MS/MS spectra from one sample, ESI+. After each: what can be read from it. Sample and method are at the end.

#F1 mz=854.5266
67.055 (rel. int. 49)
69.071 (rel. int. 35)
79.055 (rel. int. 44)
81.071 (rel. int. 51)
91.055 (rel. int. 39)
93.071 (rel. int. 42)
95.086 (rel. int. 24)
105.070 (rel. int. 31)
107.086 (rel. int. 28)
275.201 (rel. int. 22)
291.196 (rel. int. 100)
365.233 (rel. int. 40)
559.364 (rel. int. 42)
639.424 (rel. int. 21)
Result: Fragments with one fitting formula: 107.086 C8H11+, 105.070 C8H9+, 95.086 C7H11+, 93.071 C7H9+, 91.055 C7H7+. No confident formula. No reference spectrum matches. Collision energy 27.5.

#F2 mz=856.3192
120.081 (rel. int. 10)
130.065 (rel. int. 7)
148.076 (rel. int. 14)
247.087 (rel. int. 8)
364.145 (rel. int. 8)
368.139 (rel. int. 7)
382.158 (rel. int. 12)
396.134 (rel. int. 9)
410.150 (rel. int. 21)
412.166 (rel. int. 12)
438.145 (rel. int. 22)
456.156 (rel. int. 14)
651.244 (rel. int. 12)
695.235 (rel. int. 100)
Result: Fragments with one fitting formula: 130.065 C9H8N+, 120.081 C8H10N+. No confident formula. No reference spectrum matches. Collision energy 27.5.

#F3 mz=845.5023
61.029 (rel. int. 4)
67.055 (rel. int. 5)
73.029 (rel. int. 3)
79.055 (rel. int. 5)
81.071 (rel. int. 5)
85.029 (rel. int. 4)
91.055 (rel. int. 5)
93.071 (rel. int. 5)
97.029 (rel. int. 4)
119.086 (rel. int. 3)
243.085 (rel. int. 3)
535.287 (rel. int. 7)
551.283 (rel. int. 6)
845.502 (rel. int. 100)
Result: Fragments with one fitting formula: 119.086 C9H11+, 97.029 C5H5O2+, 93.071 C7H9+, 91.055 C7H7+, 85.029 C4H5O2+. No confident formula. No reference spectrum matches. Collision energy 27.5.

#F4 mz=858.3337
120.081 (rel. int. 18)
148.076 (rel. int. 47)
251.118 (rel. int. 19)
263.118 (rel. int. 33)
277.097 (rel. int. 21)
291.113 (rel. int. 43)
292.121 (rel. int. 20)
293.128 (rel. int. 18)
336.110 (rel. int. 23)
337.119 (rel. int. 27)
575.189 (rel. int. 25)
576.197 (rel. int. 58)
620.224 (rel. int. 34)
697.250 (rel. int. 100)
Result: Fragments with one fitting formula: 148.076 C9H10NO+, 120.081 C8H10N+. No confident formula. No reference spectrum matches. Collision energy 27.5.

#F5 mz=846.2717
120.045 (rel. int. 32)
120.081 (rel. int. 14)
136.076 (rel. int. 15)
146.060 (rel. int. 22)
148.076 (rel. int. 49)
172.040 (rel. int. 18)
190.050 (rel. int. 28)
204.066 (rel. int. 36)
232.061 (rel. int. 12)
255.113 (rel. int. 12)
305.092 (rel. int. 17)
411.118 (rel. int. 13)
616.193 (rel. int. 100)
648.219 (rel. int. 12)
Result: Fragments with one fitting formula: 136.076 C8H10NO+, 120.081 C8H10N+. No confident formula. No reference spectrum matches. Collision energy 27.5.

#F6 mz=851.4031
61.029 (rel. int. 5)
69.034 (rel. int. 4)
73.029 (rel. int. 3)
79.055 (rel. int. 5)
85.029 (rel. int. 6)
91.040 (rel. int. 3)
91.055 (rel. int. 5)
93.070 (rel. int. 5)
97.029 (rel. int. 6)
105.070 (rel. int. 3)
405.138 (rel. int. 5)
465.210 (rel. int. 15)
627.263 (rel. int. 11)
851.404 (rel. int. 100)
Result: Fragments with one fitting formula: 105.070 C8H9+, 97.029 C5H5O2+, 93.070 C7H9+, 91.055 C7H7+, 91.040 C3H7O3+, 85.029 C4H5O2+. No confident formula. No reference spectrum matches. Collision energy 27.5.

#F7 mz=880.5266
67.055 (rel. int. 15) [C5H7+]
71.086 (rel. int. 19) [C5H11+]
81.071 (rel. int. 17) [C6H9+]
83.086 (rel. int. 13) [C6H11+]
93.071 (rel. int. 21) [C7H9+]
95.086 (rel. int. 29) [C7H11+]
107.086 (rel. int. 16) [C8H11+]
135.117 (rel. int. 26) [C10H15+]
145.101 (rel. int. 19) [C11H13+]
163.112 (rel. int. 44) [C11H15O+]
227.128 (rel. int. 40) [C12H19O4+]
283.154 (rel. int. 83) [C15H23O5+]
313.274 (rel. int. 91) [C19H37O3+]
521.384 (rel. int. 100) [C31H53O6+]
Result: Likely formula C43H74O17 ([M+NH4]+, ion C43H78NO17+). Confidence 0.77. Collision energy 27.5.

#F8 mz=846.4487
67.055 (rel. int. 22) [C5H7+]
79.055 (rel. int. 35) [C6H7+]
81.071 (rel. int. 19) [C6H9+]
91.055 (rel. int. 26) [C7H7+]
93.071 (rel. int. 35) [C7H9+]
95.086 (rel. int. 10) [C7H11+]
105.070 (rel. int. 19) [C8H9+]
119.086 (rel. int. 11) [C9H11+]
129.070 (rel. int. 9) [C10H9+]
147.117 (rel. int. 19) [C11H15+]
171.117 (rel. int. 14) [C13H15+]
207.138 (rel. int. 15) [C13H19O2+]
281.175 (rel. int. 39) [C16H25O4+]
487.306 (rel. int. 100) [C29H43O6+]
Result: Likely formula C41H64O17 ([M+NH4]+, ion C41H68NO17+). Confidence 0.81. Collision energy 27.5.

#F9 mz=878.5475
67.055 (rel. int. 23) [C5H7+]
71.086 (rel. int. 13) [C5H11+]
79.055 (rel. int. 30) [C6H7+]
81.071 (rel. int. 24) [C6H9+]
91.055 (rel. int. 23) [C7H7+]
93.071 (rel. int. 26) [C7H9+]
95.086 (rel. int. 19) [C7H11+]
105.070 (rel. int. 15) [C8H9+]
147.117 (rel. int. 17) [C11H15+]
171.117 (rel. int. 12) [C13H15+]
207.138 (rel. int. 13) [C13H19O2+]
281.175 (rel. int. 48) [C16H25O4+]
313.274 (rel. int. 49) [C19H37O3+]
519.405 (rel. int. 100) [C32H55O5+]
Result: Likely formula C44H76O16 ([M+NH4]+, ion C44H80NO16+). Confidence 0.77. Collision energy 27.5.

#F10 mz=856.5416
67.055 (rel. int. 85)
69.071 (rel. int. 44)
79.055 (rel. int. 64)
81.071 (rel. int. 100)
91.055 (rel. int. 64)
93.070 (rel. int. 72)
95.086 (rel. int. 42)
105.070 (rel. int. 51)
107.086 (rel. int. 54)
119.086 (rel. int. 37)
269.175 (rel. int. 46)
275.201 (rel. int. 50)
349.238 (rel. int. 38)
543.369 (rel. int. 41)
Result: Fragments with one fitting formula: 119.086 C9H11+, 107.086 C8H11+, 105.070 C8H9+, 95.086 C7H11+, 93.070 C7H9+, 91.055 C7H7+. No confident formula. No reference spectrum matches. Collision energy 27.5.

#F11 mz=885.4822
69.034 (rel. int. 4) [C4H5O+]
73.029 (rel. int. 4) [C3H5O2+]
81.034 (rel. int. 2) [C5H5O+]
85.029 (rel. int. 6) [C4H5O2+]
91.040 (rel. int. 4) [C3H7O3+]
97.029 (rel. int. 6) [C5H5O2+]
101.024 (rel. int. 2) [C4H5O3+]
243.085 (rel. int. 2) [C9H16NaO6+]
405.137 (rel. int. 6) [C15H26NaO11+]
467.190 (rel. int. 7) [C21H32NaO10+]
497.309 (rel. int. 5) [C25H46NaO8+]
629.242 (rel. int. 7) [C27H42NaO15+]
659.363 (rel. int. 4) [C31H56NaO13+]
885.482 (rel. int. 100) [C43H74NaO17+ precursor]
Result: Likely formula C43H74O17 ([M+Na]+, ion C43H74NaO17+). Confidence 0.81. Collision energy 27.5.

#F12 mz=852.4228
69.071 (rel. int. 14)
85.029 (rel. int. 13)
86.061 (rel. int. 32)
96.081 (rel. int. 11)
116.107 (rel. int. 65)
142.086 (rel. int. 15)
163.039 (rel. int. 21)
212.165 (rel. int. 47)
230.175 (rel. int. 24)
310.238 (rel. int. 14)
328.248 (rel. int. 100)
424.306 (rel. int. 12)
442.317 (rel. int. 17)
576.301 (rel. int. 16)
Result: Fragments with one fitting formula: 142.086 C7H12NO2+, 116.107 C6H14NO+, 96.081 C6H10N+, 86.061 C4H8NO+. No confident formula. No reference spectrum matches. Collision energy 27.5.

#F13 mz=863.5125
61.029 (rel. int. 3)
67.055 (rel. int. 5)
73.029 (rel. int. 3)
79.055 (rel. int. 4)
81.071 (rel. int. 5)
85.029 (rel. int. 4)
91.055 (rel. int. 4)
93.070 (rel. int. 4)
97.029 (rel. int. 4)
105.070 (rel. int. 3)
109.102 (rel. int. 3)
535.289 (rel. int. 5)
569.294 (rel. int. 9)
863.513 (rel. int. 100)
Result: Fragments with one fitting formula: 109.102 C8H13+, 105.070 C8H9+, 97.029 C5H5O2+, 93.070 C7H9+, 91.055 C7H7+, 85.029 C4H5O2+, 79.055 C6H7+. No confident formula. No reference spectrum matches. Collision energy 27.5.

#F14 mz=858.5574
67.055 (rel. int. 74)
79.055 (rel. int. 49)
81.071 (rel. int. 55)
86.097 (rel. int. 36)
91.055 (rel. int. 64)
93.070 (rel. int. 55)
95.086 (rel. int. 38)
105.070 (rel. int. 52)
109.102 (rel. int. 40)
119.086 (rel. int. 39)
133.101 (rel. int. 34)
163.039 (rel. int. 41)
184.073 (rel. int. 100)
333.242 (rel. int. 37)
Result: Fragments with one fitting formula: 133.101 C10H13+, 119.086 C9H11+, 109.102 C8H13+, 105.070 C8H9+, 95.086 C7H11+, 93.070 C7H9+, 91.055 C7H7+, 86.097 C5H12N+. No confident formula. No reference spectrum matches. Collision energy 27.5.

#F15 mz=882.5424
67.055 (rel. int. 15) [C5H7+]
81.034 (rel. int. 33) [C5H5O+]
81.071 (rel. int. 21) [C6H9+]
83.086 (rel. int. 18) [C6H11+]
85.029 (rel. int. 23) [C4H5O2+]
91.055 (rel. int. 17) [C7H7+]
95.050 (rel. int. 15) [C6H7O+]
95.086 (rel. int. 16) [C7H11+]
193.123 (rel. int. 25) [C12H17O2+]
211.133 (rel. int. 43) [C12H19O3+]
267.159 (rel. int. 18) [C15H23O4+]
285.170 (rel. int. 65) [C15H25O5+]
313.274 (rel. int. 63) [C19H37O3+]
523.400 (rel. int. 100) [C31H55O6+]
Result: Likely formula C43H76O17 ([M+NH4]+, ion C43H80NO17+). Confidence 0.81. Collision energy 27.5.

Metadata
Organism listed for the study: Perilla frutescens
Acquired on: Q Exactive
Study: Reference metabolome of Perilla frutescens, several tissues, redundant spectra removed
